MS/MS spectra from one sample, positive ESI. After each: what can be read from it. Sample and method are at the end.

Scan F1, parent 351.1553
mz 273.1229, int 56, assignment C15H17N2O3+ (C2H6O3 lost)
mz 287.0983, int 40
mz 291.1337, int 52, assignment C15H19N2O4+ (C2H4O2 lost)
mz 291.2067, int 68
mz 298.0940, int 54
mz 301.1189, int 46, assignment C16H17N2O4+ (CH6O2 lost)
mz 305.1151, int 62
mz 305.1429, int 54
mz 315.1326, int 57
mz 319.1295, int 94, assignment C16H19N2O5+ (CH4O lost)
mz 333.1056, int 104
mz 333.1444, int 319, assignment C17H21N2O5+ (H2O lost)
mz 334.1312, int 51
mz 351.1557, int 999, assignment precursor
Assignment: Tentative composition C17H23N2O6+. Estimated probability 0.85. Retention time: 2.8 min.

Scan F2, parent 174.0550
mz 128.0494, int 38
mz 142.0699, int 34
mz 146.0601, int 999, assignment C9H8NO+ (CO lost)
mz 151.0755, int 468
mz 160.0808, int 382
mz 174.0550, int 615, assignment precursor
Assignment: [M+H]+ of C10H7NO2; best candidate, uncertain: 2-quinolinecarboxylic acid, O=C(O)c1ccc2ccccc2n1. Estimated probability 0.56. Retention time: 2.9 min.
Candidates for C10H7NO2 [M+H]+, with the chance of each: 2-quinolinecarboxylic acid, O=C(O)c1ccc2ccccc2n1 (0.56); 1-oxoisoquinoline-2-carbaldehyde, O=Cn1ccc2ccccc2c1=O (0.03); none of these (0.41)

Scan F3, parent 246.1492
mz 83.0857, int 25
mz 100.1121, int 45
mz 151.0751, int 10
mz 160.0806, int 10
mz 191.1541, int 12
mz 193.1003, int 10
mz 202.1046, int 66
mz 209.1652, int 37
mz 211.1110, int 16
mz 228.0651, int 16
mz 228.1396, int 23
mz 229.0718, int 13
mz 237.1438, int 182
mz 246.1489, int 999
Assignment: Precursor loses H2O to 228.1396. Small ions: 100.1121 C6H14N+, 83.0857 C6H11+. Retention time: 2.9 min.

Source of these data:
Source given for the study: environmental samples
Mass spectrometer: Q Exactive
Study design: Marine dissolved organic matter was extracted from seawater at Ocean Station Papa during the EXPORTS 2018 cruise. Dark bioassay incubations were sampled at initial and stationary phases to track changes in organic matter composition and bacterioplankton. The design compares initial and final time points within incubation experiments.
Material: seawater dissolved organic matter extract
Setting: dark incubation experiment
Extract: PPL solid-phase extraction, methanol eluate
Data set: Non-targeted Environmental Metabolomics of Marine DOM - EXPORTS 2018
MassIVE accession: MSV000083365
